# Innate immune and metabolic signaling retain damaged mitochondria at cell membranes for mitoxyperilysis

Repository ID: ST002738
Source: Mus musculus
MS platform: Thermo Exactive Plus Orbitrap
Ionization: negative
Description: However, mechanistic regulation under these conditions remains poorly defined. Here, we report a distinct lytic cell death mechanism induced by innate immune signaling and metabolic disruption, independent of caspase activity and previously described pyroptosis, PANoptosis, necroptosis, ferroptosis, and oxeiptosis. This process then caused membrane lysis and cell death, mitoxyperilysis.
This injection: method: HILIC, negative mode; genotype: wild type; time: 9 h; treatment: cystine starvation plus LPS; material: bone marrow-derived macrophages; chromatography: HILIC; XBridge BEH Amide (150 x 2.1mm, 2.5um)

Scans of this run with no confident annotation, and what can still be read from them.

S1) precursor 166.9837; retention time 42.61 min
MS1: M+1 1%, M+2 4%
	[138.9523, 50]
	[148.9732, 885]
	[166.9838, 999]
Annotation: Likely iron adduct ion: FeC3H11O2S-.

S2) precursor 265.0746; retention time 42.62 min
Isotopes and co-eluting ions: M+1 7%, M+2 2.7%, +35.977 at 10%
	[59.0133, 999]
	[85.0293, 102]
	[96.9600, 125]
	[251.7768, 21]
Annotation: Candidate ion formulas, none certain: C10H17O6S- 0.67; C12H14N2O3P- 0.25. The first would be C10H18O6S as [M-H]-. Assuming C10H17O6S-: peaks explained: 96.9600 HO4S-, 85.0293 C4H5O2-, 59.0133 C2H3O2-.

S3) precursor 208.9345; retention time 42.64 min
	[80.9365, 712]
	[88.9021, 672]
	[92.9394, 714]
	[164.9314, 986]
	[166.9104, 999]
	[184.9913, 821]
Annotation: Likely inorganic or metal-containing ion.

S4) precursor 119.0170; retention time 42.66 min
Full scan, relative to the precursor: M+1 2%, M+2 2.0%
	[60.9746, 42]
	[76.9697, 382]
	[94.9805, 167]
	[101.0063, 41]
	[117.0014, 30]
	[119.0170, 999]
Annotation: Likely inorganic or metal-containing ion.

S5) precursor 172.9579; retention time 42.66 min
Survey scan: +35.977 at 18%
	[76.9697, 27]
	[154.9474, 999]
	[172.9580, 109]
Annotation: Likely inorganic or metal-containing ion. A better scan would help confirm this.

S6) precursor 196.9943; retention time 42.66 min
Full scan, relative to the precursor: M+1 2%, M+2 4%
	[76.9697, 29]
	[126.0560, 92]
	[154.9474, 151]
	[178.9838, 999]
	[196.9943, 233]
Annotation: Candidate ion formulas, none certain: C7H8Cl2FO- 0.62; C5H9O4S2- 0.37. The first would be C7H9Cl2FO as [M-H]-. Assuming C7H8Cl2FO-: main product ions: 178.9838 C7H6Cl2F-, 154.9474 C4H2Cl2FO-. Losses from the precursor: H2O to 178.9838, C3H6 to 154.9474.

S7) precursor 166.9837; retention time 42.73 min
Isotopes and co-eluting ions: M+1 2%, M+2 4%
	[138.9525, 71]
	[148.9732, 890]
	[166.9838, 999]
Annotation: Likely iron adduct ion: FeC3H11O2S-. A better scan would help confirm this.

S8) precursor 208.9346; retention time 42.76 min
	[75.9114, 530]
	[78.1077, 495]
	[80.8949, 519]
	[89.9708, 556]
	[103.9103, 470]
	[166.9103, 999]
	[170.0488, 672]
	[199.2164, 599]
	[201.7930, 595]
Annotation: Likely inorganic or metal-containing ion.

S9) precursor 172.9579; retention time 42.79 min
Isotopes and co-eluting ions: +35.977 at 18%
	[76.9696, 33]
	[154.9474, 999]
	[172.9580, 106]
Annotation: Likely inorganic or metal-containing ion. A better scan would help confirm this.

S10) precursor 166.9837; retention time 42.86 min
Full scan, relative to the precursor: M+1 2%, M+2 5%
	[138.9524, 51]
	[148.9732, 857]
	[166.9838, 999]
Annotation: Likely iron adduct ion: FeC3H11O2S-. A better scan would help confirm this.

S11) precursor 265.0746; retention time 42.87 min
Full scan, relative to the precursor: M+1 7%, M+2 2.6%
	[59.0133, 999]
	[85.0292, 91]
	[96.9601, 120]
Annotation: Candidate ion formulas, none certain: C10H17O6S- 0.77; C13H14ClN2O2- 0.16. The first would be C10H18O6S as [M-H]-. Assuming C10H17O6S-: fragment formulas: 96.9601 HO4S-, 85.0292 C4H5O2-, 59.0133 C2H3O2-.

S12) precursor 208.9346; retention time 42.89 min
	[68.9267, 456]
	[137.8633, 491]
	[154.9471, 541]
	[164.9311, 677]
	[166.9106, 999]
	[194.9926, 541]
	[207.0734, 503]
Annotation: Likely inorganic or metal-containing ion.

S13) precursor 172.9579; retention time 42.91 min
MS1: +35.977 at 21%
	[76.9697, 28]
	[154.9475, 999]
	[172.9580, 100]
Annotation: Likely inorganic or metal-containing ion.

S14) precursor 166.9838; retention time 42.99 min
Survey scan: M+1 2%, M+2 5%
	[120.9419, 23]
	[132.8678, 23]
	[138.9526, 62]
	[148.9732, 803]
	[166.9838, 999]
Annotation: Likely iron adduct ion: FeC3H11O2S-.

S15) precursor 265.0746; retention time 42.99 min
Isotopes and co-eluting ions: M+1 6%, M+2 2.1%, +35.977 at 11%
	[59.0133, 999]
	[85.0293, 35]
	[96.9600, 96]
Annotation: Candidate ion formulas, none certain: C10H17O6S- 0.79; C13H14ClN2O2- 0.13. The first would be C10H18O6S as [M-H]-. Assuming C10H17O6S-: main product ions: 96.9600 HO4S-, 59.0133 C2H3O2-.

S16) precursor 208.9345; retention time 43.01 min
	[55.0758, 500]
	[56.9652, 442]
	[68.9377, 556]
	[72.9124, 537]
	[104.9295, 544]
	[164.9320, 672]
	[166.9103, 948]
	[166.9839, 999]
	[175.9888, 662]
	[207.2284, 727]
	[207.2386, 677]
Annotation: Likely inorganic or metal-containing ion.

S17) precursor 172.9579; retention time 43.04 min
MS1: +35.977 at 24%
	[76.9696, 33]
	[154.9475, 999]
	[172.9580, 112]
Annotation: Likely inorganic or metal-containing ion.

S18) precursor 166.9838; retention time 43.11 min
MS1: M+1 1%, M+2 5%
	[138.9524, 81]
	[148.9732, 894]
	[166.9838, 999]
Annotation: Likely iron adduct ion: FeC3H11O2S-.

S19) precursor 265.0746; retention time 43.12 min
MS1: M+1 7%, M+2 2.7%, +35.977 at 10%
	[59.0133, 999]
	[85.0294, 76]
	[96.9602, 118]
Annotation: Candidate ion formulas, none certain: C10H17O6S- 0.78; C13H14ClN2O2- 0.12; C12H14N2O3P- 0.09. The first would be C10H18O6S as [M-H]-. Assuming C10H17O6S-: peaks explained: 96.9602 HO4S-, 85.0294 C4H5O2-, 59.0133 C2H3O2-.

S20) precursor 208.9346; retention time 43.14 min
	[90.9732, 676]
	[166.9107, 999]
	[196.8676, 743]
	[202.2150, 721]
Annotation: Likely inorganic or metal-containing ion.

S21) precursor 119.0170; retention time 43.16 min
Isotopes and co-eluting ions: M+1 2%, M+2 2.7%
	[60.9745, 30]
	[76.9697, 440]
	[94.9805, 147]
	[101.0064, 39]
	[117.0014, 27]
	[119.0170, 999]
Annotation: Likely inorganic or metal-containing ion.

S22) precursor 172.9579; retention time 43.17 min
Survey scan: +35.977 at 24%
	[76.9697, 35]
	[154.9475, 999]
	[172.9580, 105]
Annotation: Likely inorganic or metal-containing ion. A better scan would help confirm this.
